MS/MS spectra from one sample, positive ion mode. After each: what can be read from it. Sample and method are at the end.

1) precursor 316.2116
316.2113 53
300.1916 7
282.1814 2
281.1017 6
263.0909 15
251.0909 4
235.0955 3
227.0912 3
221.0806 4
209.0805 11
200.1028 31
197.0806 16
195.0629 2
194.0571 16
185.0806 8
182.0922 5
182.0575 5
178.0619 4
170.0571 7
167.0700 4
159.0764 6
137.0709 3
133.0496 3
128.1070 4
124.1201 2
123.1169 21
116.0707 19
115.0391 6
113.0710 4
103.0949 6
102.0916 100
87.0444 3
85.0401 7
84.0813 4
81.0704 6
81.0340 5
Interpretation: Ion C16H30NO5+, likely [M+H]+ of C16H29NO5; structure open. Estimated probability 0.84. Eluted at 1.7 min.
Fragment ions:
  81.0340 = C5H5O+
  81.0704 = C6H9+
  102.0916 = C5H12NO+
  115.0391 = C5H7O3+
  116.0707 = C5H10NO2+
  123.1169 = C9H15+
  167.0700 = C9H11O3+
  185.0806 = C9H13O4+
  316.2113 = C16H30NO5+ (precursor)
Possible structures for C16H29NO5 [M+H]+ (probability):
  13% COC(=O)CCC(=O)OCCN1C(C)(C)CC(O)CC1(C)C
  87% something else

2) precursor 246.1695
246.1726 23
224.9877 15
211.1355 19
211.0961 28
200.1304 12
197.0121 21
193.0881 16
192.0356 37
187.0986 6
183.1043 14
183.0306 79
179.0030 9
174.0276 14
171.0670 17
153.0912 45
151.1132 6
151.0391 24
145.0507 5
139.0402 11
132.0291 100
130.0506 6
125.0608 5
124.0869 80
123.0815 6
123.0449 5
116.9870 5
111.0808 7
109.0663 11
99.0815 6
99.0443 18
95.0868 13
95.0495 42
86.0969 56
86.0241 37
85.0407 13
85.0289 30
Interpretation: Best ion formula, uncertain: C12H24NO4+. Eluted at 1.8 min.

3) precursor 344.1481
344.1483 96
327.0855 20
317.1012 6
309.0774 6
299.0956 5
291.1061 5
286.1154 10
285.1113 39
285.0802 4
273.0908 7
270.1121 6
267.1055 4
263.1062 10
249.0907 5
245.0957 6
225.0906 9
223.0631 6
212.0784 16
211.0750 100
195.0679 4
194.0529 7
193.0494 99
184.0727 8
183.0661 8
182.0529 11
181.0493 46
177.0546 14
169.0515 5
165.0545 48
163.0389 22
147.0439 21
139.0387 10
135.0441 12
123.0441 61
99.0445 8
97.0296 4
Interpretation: Reads as calcium adduct ion (CaC13H26N3O5+). Estimated probability 0.60. Eluted at 1.7 min.

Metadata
Listed for the study as a whole: Homo sapiens, environmental samples
Instrument: Orbitrap (Q-Exactive)
Preparation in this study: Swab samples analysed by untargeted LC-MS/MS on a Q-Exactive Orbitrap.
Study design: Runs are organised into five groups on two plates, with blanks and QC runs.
Material: swab
